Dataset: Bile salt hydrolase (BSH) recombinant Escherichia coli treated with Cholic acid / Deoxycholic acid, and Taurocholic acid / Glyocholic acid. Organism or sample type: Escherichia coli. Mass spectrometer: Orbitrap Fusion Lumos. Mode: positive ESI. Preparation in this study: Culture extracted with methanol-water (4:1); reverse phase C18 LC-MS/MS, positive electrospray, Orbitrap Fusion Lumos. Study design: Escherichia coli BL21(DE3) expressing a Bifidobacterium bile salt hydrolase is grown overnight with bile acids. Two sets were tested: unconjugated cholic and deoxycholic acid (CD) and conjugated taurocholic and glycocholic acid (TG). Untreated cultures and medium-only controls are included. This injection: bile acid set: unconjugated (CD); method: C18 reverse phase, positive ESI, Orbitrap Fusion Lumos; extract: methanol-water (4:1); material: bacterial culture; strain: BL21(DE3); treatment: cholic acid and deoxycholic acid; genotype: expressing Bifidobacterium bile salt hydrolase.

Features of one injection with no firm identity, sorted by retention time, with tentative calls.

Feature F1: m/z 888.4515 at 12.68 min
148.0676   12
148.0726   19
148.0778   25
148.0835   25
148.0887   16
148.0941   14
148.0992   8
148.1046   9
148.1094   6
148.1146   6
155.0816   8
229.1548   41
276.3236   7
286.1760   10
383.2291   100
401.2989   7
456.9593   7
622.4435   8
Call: Fragments with one fitting formula: 155.0816 C7H11N2O2+. Formula: undetermined. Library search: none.

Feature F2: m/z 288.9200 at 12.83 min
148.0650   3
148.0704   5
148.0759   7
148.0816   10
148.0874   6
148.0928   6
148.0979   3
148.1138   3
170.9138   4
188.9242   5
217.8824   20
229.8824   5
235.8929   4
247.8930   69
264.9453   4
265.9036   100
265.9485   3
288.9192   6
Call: Likely inorganic or metal-containing ion.

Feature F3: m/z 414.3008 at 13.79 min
76.0393   5 = C2H6NO2+
95.0855   5 = C7H11+
119.0854   7 = C9H11+
121.1011   8 = C9H13+
148.0644   7
148.0695   8
148.0748   12
148.0803   20
148.0859   14
148.0913   8
148.0966   8
148.1017   5
158.0809   6 = C7H12NO3+
173.1327   6 = C13H17+
215.1795   7 = C16H23+
321.2581   12 = C24H33+
339.2681   20 = C24H35O+
414.3006   100 = C26H40NO3+ (precursor)
Call: Ion formula C26H40NO3+; adduct and structure open. Class: Steroids and steroid derivatives. This scan alone may not settle the call.

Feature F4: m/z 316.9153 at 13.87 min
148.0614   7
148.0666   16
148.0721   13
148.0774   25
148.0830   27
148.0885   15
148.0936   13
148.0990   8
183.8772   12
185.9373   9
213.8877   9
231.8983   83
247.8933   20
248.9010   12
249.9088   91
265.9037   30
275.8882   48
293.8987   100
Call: Likely inorganic or metal-containing ion.

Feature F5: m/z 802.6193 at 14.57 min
215.1793   3
321.2576   3
339.2682   10 = C24H35O+
357.2788   100 = C24H37O2+
375.2895   15 = C24H39O3+
410.3266   17 = C24H44NO4+
767.5821   2
785.5927   5 = C48H81O8+
Call: Best ion formula, uncertain: C48H84NO8+. Another ion of the same compound would help confirm this.

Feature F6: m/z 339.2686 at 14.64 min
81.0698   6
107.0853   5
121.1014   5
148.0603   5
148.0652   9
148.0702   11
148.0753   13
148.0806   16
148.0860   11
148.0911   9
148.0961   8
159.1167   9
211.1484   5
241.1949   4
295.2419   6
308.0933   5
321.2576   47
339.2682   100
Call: Best ion formula, uncertain: C24H35O+. This scan alone may not settle the call.

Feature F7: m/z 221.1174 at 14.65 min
57.0698   36 = C4H9+
95.0490   15 = C6H7O+
123.0801   5 = C8H11O+
125.0595   13 = C7H9O2+
129.0544   5 = C6H9O3+
133.1011   8 = C10H13+
137.0595   54 = C8H9O2+
148.0696   6
148.0747   9
148.0798   10
148.0854   8
148.0906   7
151.1116   12 = C10H15O+
165.0545   32 = C9H9O3+
175.1117   7 = C12H15O+
193.1222   26 = C12H17O2+
206.1254   15
221.1170   100 = C13H17O3+ (precursor)
Call: Ion formula C13H17O3+; adduct and structure open. This scan alone may not settle the call.

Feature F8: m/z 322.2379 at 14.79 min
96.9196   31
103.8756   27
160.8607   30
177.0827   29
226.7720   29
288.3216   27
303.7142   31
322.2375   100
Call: Ion formula C19H32NO3+; adduct and structure open. This scan alone may not settle the call. Much of the strong signal is not assigned to this ion.

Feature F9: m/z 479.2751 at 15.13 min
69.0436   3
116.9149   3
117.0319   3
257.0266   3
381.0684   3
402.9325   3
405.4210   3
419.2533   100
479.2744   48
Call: Losses from the precursor: C2H4O2 to 419.2533. Ranked ion formulas (unconfirmed): C25H39N2O7+ 0.09. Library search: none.

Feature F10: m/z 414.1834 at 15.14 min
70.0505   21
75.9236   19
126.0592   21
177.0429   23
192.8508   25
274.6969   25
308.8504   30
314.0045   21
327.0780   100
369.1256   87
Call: Losses from the precursor: C2H7N to 369.1256. Ranked ion formulas (unconfirmed): C23H29NO4P+ 0.21. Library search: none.

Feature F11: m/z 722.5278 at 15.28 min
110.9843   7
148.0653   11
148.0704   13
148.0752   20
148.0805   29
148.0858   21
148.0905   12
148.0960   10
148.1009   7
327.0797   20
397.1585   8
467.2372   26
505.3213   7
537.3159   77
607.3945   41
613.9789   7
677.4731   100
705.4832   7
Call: Formula: undetermined. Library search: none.

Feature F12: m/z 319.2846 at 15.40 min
71.0854   28 = C5H11+
85.1011   26 = C6H13+
89.0596   100
130.8542   6
133.0859   26
148.0439   5
148.0638   10
148.0688   14
148.0739   15
148.0794   25
148.0851   20
148.0900   14
148.0950   12
148.1001   6
148.1102   6
151.0964   46 = C6H15O4+
166.9380   6
319.2844   9 = C18H39O4+ (precursor)
Call: [M+H]+ of C18H38O4; a weak lead is Triethylene Glycol Monododecyl Ether, CCCCCCCCCCCCOCCOCCOCCO or something close to it. Another ion of the same compound would help confirm this.

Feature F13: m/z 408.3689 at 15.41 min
89.0596   10
112.9892   7
117.8534   6
118.1119   6
120.9439   6
124.9313   5
130.1517   6
133.0859   14
177.1121   7
193.0318   6
193.1993   6
195.1227   11 = C8H19O5+
196.2500   7
219.8911   7
222.1613   7
363.3107   100 = C20H43O5+
408.3689   40 = C22H50NO5+ (precursor)
Call: [M+NH4]+ of C22H46O5; a weak lead is 2-[2-[2-(2-tetradecoxyethoxy)ethoxy]ethoxy]ethanol, CCCCCCCCCCCCCCOCCOCCOCCOCCO or something close to it. This scan alone may not settle the call.
Ranked candidates for C22H46O5 [M+NH4]+: 2-[2-[2-(2-tetradecoxyethoxy)ethoxy]ethoxy]ethanol, CCCCCCCCCCCCCCOCCOCCOCCOCCO (0.65) | something else (0.35)

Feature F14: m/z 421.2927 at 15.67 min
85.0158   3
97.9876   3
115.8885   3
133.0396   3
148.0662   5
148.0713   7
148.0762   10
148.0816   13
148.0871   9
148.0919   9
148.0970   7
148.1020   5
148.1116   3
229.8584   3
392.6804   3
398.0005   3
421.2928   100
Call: Fragments with one fitting formula: 148.1116 C10H14N+. Formula: undetermined. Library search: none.

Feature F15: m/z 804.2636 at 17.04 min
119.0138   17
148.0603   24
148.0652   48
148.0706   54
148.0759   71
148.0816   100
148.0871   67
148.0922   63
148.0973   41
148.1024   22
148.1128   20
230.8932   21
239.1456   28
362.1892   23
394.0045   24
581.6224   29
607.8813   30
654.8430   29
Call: Formula: undetermined. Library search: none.

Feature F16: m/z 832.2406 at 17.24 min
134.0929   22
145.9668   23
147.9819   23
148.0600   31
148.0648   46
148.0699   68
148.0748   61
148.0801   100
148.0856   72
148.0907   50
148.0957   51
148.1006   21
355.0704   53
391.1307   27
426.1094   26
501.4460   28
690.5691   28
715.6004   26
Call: Likely siloxane background ion. This scan alone may not settle the call.

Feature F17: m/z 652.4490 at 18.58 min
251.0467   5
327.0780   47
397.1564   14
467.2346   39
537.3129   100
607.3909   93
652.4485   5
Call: Losses from the precursor: C2H7N to 607.3909. Ranked ion formulas (unconfirmed): C40H63NO4P+ 0.16. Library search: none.

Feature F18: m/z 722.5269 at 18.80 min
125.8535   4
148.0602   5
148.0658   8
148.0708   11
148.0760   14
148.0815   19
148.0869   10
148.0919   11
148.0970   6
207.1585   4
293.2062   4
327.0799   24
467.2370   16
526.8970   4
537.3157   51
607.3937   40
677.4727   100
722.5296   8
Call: Formula: undetermined. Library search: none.

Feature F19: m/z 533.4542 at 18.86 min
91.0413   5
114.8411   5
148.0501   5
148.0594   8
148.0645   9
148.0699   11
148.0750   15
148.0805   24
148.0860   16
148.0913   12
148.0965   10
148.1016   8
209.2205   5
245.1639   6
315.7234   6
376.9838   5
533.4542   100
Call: Fragments with one fitting formula: 148.0501 C7H6N3O+. Formula: undetermined. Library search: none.

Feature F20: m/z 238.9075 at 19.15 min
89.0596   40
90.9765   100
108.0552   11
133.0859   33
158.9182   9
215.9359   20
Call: Formula: undetermined. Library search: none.

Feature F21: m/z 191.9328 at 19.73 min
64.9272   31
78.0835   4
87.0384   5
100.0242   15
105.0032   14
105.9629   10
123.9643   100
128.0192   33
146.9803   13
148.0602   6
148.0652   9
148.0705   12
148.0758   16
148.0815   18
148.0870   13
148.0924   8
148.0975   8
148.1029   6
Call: Likely inorganic or metal-containing ion. This scan alone may not settle the call.
